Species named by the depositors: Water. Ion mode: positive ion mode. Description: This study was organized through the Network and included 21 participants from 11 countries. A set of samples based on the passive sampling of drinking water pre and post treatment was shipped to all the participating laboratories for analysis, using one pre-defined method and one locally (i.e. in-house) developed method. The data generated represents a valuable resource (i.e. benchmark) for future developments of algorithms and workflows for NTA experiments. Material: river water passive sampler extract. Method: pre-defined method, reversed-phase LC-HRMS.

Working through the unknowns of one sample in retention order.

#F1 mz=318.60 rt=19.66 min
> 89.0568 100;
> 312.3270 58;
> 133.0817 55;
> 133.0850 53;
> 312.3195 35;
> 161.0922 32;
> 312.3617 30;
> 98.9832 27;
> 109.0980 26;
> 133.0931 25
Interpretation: No annotation.

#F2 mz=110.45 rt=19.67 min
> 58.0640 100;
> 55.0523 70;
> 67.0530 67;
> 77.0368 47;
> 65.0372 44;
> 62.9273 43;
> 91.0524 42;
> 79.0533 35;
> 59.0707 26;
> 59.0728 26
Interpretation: No annotation.

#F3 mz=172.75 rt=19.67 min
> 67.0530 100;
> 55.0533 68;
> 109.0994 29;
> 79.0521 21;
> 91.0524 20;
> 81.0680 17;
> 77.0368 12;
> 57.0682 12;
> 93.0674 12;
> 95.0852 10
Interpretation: Not annotated.

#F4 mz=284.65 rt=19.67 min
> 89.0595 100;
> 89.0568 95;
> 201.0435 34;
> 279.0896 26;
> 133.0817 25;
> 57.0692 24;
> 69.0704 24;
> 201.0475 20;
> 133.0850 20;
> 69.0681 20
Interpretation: Fragments with one fitting formula: 69.0704 C5H9+.

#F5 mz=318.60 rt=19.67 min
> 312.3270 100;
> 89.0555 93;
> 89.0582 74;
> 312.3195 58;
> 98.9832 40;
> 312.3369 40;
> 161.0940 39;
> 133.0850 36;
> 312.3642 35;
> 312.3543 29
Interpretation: Unassigned.

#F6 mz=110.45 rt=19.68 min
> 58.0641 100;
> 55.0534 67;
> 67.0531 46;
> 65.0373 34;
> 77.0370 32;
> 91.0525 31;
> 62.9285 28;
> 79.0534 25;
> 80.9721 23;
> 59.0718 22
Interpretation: Unknown.

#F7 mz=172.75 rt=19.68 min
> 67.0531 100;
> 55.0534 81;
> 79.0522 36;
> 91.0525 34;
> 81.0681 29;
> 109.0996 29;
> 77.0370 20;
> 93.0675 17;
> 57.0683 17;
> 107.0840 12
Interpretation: No annotation.

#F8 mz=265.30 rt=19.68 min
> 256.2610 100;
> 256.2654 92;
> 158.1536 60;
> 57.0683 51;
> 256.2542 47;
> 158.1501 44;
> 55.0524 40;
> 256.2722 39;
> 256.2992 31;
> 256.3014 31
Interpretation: Unknown.

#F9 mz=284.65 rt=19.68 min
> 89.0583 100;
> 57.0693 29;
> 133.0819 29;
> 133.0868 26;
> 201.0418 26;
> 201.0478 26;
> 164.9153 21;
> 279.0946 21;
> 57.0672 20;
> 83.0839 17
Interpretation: Unassigned.

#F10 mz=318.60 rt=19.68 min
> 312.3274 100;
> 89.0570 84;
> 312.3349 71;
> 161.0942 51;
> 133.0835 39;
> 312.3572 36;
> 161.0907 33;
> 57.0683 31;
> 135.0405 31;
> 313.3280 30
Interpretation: Not annotated.

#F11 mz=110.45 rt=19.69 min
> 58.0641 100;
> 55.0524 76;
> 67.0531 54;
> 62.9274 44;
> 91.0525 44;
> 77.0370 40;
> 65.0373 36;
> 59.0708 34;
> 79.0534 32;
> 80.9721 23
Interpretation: No confident match or formula.

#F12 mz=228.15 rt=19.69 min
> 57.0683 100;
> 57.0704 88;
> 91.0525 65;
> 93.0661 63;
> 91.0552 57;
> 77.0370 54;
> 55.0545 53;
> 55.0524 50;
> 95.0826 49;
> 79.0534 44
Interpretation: Fragments with one fitting formula: 57.0704 C4H9+, 55.0545 C4H7+.

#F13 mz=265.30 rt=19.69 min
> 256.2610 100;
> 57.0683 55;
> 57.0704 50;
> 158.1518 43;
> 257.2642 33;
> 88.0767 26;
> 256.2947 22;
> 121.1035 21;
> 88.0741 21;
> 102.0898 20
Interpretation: Fragments with one fitting formula: 57.0704 C4H9+.

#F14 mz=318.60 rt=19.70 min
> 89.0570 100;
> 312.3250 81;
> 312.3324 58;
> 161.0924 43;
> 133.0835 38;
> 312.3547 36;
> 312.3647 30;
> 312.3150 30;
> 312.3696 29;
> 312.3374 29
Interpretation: Unassigned.

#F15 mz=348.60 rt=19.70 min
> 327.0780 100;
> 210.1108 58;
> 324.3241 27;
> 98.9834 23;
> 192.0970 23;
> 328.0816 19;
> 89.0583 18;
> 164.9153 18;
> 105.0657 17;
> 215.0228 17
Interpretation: Fragments with one fitting formula: 105.0657 C3H9N2O2+.

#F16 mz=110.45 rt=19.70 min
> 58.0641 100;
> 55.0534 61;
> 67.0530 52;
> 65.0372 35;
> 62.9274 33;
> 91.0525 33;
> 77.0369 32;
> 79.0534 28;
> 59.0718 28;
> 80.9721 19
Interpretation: Unassigned.

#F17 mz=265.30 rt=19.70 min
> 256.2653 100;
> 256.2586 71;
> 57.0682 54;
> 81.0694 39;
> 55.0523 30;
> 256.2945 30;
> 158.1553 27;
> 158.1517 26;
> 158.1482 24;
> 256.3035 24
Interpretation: Not annotated.

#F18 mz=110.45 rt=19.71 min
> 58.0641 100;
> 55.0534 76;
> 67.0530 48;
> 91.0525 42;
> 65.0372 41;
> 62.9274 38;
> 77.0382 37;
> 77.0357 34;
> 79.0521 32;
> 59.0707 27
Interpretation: Unknown.

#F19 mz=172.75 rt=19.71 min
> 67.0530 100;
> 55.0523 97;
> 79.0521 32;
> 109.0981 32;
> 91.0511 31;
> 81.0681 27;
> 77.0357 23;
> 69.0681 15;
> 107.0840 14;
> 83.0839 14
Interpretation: No annotation.

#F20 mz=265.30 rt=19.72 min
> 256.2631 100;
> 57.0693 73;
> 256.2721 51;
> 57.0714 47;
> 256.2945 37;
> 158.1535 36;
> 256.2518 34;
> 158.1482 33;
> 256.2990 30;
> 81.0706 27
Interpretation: Unknown.

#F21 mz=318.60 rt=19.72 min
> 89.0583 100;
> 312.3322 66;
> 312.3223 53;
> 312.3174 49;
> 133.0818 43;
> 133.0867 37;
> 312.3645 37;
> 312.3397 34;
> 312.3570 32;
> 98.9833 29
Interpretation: Unknown.

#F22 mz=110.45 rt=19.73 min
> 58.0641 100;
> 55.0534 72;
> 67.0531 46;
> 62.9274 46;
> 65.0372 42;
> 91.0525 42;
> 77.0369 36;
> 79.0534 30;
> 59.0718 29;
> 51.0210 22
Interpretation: Unknown.

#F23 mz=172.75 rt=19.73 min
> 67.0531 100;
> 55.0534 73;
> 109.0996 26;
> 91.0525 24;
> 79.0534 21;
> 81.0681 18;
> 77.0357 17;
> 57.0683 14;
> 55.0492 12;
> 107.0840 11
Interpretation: Unassigned.

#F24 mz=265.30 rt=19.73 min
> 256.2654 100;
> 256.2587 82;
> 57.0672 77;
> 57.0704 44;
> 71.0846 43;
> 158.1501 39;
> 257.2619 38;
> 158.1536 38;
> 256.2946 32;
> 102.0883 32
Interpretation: Fragments with one fitting formula: 57.0704 C4H9+.

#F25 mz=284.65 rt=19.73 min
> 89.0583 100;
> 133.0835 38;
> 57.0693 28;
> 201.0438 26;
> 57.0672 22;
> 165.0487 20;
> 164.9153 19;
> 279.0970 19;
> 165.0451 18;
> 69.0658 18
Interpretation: Not annotated.

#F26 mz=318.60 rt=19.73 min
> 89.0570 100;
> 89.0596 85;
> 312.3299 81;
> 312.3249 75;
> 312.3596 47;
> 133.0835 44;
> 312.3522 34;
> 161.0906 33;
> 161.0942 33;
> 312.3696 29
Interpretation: Fragments with one fitting formula: 89.0596 C4H9O2+.

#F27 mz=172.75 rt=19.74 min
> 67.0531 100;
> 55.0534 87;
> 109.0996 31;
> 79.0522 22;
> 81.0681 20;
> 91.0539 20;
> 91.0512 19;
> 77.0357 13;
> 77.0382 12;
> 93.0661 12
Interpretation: Unassigned.

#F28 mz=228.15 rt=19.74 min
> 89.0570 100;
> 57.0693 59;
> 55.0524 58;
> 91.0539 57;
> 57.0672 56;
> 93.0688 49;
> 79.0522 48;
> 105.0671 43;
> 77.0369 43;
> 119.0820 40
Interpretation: Fragments with one fitting formula: 91.0539 C7H7+.

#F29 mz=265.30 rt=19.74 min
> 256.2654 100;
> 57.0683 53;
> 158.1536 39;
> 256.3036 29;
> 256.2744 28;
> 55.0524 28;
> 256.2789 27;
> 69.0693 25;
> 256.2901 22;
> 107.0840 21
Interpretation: Not annotated.

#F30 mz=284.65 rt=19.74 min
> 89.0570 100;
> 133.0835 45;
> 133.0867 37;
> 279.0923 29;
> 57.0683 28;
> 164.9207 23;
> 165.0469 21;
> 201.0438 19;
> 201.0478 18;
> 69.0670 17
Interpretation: No annotation.

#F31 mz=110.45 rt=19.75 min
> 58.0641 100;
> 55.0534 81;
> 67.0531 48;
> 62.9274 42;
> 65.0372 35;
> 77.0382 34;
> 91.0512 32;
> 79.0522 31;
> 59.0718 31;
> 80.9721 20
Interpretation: Unassigned.

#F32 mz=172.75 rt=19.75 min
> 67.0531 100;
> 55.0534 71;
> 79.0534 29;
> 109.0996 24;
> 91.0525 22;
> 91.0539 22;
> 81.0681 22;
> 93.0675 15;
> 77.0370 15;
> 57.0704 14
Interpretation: No annotation.

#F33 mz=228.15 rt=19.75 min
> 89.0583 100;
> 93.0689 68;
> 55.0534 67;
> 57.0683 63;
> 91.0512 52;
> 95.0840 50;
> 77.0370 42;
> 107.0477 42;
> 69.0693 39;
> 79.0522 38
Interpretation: No annotation.

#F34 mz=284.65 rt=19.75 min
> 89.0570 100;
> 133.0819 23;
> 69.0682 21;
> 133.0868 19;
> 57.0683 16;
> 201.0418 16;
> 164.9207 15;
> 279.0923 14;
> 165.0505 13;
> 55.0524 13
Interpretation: No annotation.
